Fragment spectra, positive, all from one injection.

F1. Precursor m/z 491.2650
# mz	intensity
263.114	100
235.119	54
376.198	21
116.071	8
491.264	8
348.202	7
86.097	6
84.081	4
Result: Low-mass fragments fit 116.071 C5H10NO2+, 86.097 C5H12N+. Formula: undetermined. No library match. Elutes at 4.4 min.

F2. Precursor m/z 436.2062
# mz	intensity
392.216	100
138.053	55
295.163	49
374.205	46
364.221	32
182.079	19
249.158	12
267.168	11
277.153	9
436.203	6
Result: Tentative composition C19H31N3NaO7+. This ion alone may not settle the call. Elutes at 4.6 min.
Annotated peaks: 138.053 = C5H9NNaO2+ | 182.079 = C7H13NNaO3+ | 249.158 = C12H22N2NaO2+ | 267.168 = C12H24N2NaO3+ | 277.153 = C13H22N2NaO3+ | 295.163 = C13H24N2NaO4+ | 364.221 = C17H31N3NaO4+ (loss of C2O3) | 374.205 = C18H29N3NaO4+ (loss of CH2O3) | 392.216 = C18H31N3NaO5+ (loss of CO2) | 436.203 = C19H31N3NaO7+ (precursor)

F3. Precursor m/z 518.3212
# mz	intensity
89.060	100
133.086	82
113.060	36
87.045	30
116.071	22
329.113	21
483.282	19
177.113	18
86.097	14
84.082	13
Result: Tentative composition C22H48NO12+. Elutes at 4.2 min.
Annotated peaks: 87.045 = C4H7O2+ | 89.060 = C4H9O2+ | 113.060 = C6H9O2+ | 133.086 = C6H13O3+ | 177.113 = C8H17O4+ | 483.282 = C22H43O11+ (loss of H2O + NH3)

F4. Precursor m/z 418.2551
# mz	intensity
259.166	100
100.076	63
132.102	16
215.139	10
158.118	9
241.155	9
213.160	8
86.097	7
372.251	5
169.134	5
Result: Tentative composition C19H36N3O7+. Elutes at 4.6 min.
Annotated peaks: 86.097 = C5H12N+ | 100.076 = C5H10NO+ | 132.102 = C6H14NO2+ | 158.118 = C8H16NO2+ | 169.134 = C9H17N2O+ | 213.160 = C11H21N2O2+ | 215.139 = C10H19N2O3+ | 241.155 = C12H21N2O3+ | 259.166 = C12H23N2O4+ | 372.251 = C18H34N3O5+ (loss of CH2O2)

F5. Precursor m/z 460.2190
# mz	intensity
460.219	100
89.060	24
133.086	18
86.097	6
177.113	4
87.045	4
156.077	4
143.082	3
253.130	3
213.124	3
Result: Tentatively Dicoumaroyl Spermidine, O=C(C=Cc1ccc(O)cc1)NCCCCNCCCNC(=O)C=Cc1ccc(O)cc1 or a related isomer (C25H31N3O4, [M+Na]+). This ion alone may not settle the call. Elutes at 4.2 min.
Annotated peaks: 86.097 = C5H12N+ | 87.045 = C4H7O2+ | 143.082 = C6H11N2O2+ | 156.077 = C6H10N3O2+ | 213.124 = C10H17N2O3+ | 460.219 = C25H31N3NaO4+ (precursor)

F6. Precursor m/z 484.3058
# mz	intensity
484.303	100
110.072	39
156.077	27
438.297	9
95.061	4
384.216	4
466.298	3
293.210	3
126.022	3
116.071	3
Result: Low-mass fragments fit 156.077 C6H10N3O2+, 116.071 C5H10NO2+, 95.061 C5H7N2+. Formula: undetermined. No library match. Elutes at 4.8 min.

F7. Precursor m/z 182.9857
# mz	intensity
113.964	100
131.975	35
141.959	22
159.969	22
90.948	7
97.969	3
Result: Likely inorganic or metal-containing ion. Elutes at 4.2 min.

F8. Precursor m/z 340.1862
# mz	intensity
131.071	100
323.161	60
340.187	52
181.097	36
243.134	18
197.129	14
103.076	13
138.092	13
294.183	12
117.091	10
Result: Tentative composition C16H26N3O5+. This scan alone may not settle the call. Elutes at 4.7 min.
Annotated peaks: 103.076 = C5H11O2+ | 117.091 = C6H13O2+ | 131.071 = C6H11O3+ | 138.092 = C8H12NO+ | 181.097 = C9H13N2O2+ | 197.129 = C10H17N2O2+ | 243.134 = C11H19N2O4+ (loss of C5H7NO) | 294.183 = C15H24N3O3+ (loss of CH2O2) | 323.161 = C16H23N2O5+ (loss of NH3) | 340.187 = C16H26N3O5+ (precursor)

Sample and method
Sample origin: Mus musculus
Mass spectrometer: Q Exactive
Preparation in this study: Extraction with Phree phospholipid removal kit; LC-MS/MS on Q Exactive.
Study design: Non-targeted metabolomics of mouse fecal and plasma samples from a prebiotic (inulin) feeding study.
Extract: Phree phospholipid removal kit
Treatment: inulin prebiotic
Material: feces
Dataset: Plasma and Fecal Samples
MassIVE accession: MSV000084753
